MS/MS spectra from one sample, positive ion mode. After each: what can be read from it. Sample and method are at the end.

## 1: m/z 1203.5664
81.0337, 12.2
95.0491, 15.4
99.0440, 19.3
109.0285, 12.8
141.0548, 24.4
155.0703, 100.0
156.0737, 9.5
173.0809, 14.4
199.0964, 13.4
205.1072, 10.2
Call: By mass alone: 173.0809 C8H13O4+, 155.0703 C8H11O3+, 141.0548 C7H9O3+, 109.0285 C6H5O2+, 99.0440 C5H7O2+, 95.0491 C6H7O+, 81.0337 C5H5O+. Elutes at 354 s.

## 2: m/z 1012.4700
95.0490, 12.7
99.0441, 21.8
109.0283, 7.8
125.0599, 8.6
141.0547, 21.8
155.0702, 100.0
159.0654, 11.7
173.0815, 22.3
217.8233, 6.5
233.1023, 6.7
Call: By mass alone: 159.0654 C7H11O4+, 155.0702 C8H11O3+, 141.0547 C7H9O3+, 125.0599 C7H9O2+, 109.0283 C6H5O2+, 99.0441 C5H7O2+, 95.0490 C6H7O+. Elutes at 372 s.

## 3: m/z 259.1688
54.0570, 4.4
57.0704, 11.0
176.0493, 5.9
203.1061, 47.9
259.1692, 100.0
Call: Likely formula C17H22O2 ([M+H]+, ion C17H23O2+). Elutes at 558 s.
Ranked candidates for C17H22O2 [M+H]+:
  14% CC(C)=CC(=O)c1cc2c(c(C(C)(C)C)c1)OCC2
  86% not listed
Peaks:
  259.1692 C17H23O2+ precursor
  203.1061 C13H15O2+
  57.0704 C4H9+

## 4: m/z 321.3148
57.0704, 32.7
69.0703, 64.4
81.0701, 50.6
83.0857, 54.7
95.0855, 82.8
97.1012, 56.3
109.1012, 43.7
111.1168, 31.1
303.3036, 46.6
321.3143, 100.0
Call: Likely formula C22H42O2 ([M+H-H2O]+, ion C22H41O+). Class: Fatty Acyls. Elutes at 495 s.
Peaks:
  321.3143 C22H41O+ precursor
  303.3036 C22H39+
  111.1168 C8H15+
  109.1012 C8H13+
  97.1012 C7H13+
  95.0855 C7H11+
  83.0857 C6H11+
  81.0701 C6H9+
  69.0703 C5H9+
  57.0704 C4H9+

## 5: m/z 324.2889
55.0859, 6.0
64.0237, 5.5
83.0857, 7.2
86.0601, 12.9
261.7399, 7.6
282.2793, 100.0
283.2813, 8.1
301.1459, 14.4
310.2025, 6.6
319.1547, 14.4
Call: Neutral losses: C2H2O to 282.2793. By mass alone: 86.0601 C4H8NO+, 83.0857 C6H11+. Candidate ion formulas, none certain: C20H38NO2+ (47% of fragment height). Elutes at 450 s.

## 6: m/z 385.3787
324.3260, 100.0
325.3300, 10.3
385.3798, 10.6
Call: [M+H]+ of C23H48N2O2; a weak lead is N,N-dimethyl-3-(octadecanoylamino)propan-1-amine oxide, CCCCCCCCCCCCCCCCCC(=O)NCCC[N+](C)(C)[O-] or something close to it. Class: Fatty Acyls. A better scan would help confirm this. Elutes at 432 s.
Ranked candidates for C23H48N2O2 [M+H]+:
  54% N,N-dimethyl-3-(octadecanoylamino)propan-1-amine oxide, CCCCCCCCCCCCCCCCCC(=O)NCCC[N+](C)(C)[O-]
  5% CC(C)CCCCCCCCCCCCCCC(=O)NCCC[N+](C)(C)[O-]
  41% not listed
Peaks:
  385.3798 C23H49N2O2+ precursor
  324.3260 C21H42NO+

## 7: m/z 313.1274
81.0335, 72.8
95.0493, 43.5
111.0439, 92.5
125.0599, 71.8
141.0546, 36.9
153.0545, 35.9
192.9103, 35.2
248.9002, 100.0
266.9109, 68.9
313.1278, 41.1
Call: Ion formula probably C15H21O7+. Elutes at 378 s.
Peaks:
  313.1278 C15H21O7+ precursor
  153.0545 C8H9O3+
  141.0546 C7H9O3+
  125.0599 C7H9O2+
  111.0439 C6H7O2+
  95.0493 C6H7O+
  81.0335 C5H5O+

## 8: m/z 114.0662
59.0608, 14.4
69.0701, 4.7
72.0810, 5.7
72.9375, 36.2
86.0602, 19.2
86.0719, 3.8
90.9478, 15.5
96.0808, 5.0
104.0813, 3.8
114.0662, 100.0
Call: Ion formula probably C4H8N3O+. Elutes at 561 s.

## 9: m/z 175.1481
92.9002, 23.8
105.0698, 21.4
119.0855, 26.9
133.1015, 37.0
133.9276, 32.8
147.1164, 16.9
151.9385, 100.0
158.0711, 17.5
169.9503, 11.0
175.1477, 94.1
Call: The ion is C13H19+. This ion alone may not settle the call. Elutes at 498 s.

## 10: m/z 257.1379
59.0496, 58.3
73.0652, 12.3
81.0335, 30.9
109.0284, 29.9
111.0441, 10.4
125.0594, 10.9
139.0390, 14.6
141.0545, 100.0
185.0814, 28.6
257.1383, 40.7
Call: Candidate ion formulas, none certain: C13H21O5+ (76% of fragment height). The first would be C13H20O5 as [M+H]+. Under C13H21O5+: fragments: 185.0814 C9H13O4+, 141.0545 C7H9O3+, 139.0390 C7H7O3+, 125.0594 C7H9O2+, 111.0441 C6H7O2+, 109.0284 C6H5O2+, 81.0335 C5H5O+, 73.0652 C4H9O+, 59.0496 C3H7O+. Elutes at 336 s.

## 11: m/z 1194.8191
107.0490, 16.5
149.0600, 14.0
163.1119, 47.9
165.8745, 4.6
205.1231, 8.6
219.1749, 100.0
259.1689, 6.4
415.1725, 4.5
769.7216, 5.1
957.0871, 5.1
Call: [M+NH4]+ of C73H108O12, probably Antioxidant 1010, CC(C)(C)c1cc(CCC(=O)OCC(COC(=O)CCc2cc(C(C)(C)C)c(O)c(C(C)(C)C)c2)(COC(=O)CCc2cc(C(C)(C)C)c(O)c(C(C)(C)C)c2)COC(=O)CCc2cc(C(C)(C)C)c(O)c(C(C)(C)C)c2)cc(C(C)(C)C)c1O. Elutes at 600 s.
Ranked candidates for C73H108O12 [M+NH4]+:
  89% Antioxidant 1010, CC(C)(C)c1cc(CCC(=O)OCC(COC(=O)CCc2cc(C(C)(C)C)c(O)c(C(C)(C)C)c2)(COC(=O)CCc2cc(C(C)(C)C)c(O)c(C(C)(C)C)c2)COC(=O)CCc2cc(C(C)(C)C)c(O)c(C(C)(C)C)c2)cc(C(C)(C)C)c1O
  11% not listed
Peaks:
  769.7216 C55H93O+
  259.1689 C17H23O2+
  219.1749 C15H23O+ (*Cc1cc(C(C)(C)C)c(O)c(C(C)(C)C)c1)
  205.1231 C13H17O2+
  163.1119 C11H15O+
  149.0600 C9H9O2+
  107.0490 C7H7O+ hydroxybenzyl

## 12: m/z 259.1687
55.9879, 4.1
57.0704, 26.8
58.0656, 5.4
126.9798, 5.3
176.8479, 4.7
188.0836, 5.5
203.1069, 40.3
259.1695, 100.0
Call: Ion formula probably C17H23O2+. A better scan would help confirm this. Elutes at 476 s.
Peaks:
  259.1695 C17H23O2+ precursor
  203.1069 C13H15O2+
  188.0836 C12H12O2+•
  57.0704 C4H9+

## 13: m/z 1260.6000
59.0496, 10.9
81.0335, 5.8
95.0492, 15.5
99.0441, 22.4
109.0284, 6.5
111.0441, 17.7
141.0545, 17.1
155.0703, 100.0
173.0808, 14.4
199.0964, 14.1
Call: By mass alone: 155.0703 C8H11O3+, 141.0545 C7H9O3+, 111.0441 C6H7O2+, 109.0284 C6H5O2+, 99.0441 C5H7O2+, 95.0492 C6H7O+, 81.0335 C5H5O+, 59.0496 C3H7O+. Elutes at 344 s.

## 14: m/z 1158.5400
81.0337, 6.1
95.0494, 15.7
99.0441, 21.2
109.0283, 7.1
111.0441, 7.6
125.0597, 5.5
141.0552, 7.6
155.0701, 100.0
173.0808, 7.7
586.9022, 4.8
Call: Ion formula probably C48H88NO30+. Elutes at 374 s.
Ranked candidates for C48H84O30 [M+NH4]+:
  30% COCC1OC2OC3C(COC)OC(OC4C(COC)OC(OC5C(COC)OC(OC6C(COC)OC(OC7C(COC)OC(OC1C(O)C2OC)C(OC)C7O)C(OC)C6O)C(OC)C5O)C(OC)C4O)C(OC)C3O
  8% COC1C2OC(CO)C(OC3OC(CO)C(OC4OC(CO)C(OC5OC(CO)C(OC6OC(CO)C(OC7OC(CO)C(O2)C(OC)C7OC)C(OC)C6OC)C(OC)C5OC)C(OC)C4OC)C(OC)C3OC)C1OC
  62% not listed
Peaks:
  173.0808 C8H13O4+
  155.0701 C8H11O3+
  141.0552 C7H9O3+
  125.0597 C7H9O2+
  111.0441 C6H7O2+
  109.0283 C6H5O2+
  99.0441 C5H7O2+
  95.0494 C6H7O+
  81.0337 C5H5O+

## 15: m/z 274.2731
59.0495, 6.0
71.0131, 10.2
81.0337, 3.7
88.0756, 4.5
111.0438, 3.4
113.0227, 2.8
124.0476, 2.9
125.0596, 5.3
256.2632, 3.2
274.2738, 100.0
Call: Ion formula probably C16H36NO2+. A better scan would help confirm this. Elutes at 340 s.

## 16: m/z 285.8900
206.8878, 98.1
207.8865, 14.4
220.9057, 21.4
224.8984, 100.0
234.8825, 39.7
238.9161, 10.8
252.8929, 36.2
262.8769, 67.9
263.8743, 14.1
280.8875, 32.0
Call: Reads as inorganic or metal-containing ion. Elutes at 724 s.

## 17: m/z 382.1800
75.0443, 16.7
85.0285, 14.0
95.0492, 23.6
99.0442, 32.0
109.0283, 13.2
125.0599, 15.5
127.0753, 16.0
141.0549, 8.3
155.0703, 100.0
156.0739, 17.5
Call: The ion is C16H29O10+. The selected precursor is its M+1 isotope peak. Elutes at 368 s.

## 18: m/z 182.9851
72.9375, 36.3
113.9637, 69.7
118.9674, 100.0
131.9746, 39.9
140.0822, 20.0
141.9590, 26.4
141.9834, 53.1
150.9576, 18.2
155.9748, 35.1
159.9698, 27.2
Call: Reads as inorganic or metal-containing ion. Elutes at 541 s.

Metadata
Sample origin: Homo sapiens
MS platform: Q Exactive
This injection: time: waking; material: saliva; extract: 80% methanol
Study: SEED - Saliva Dataset
Keywords: saliva, human, SEED
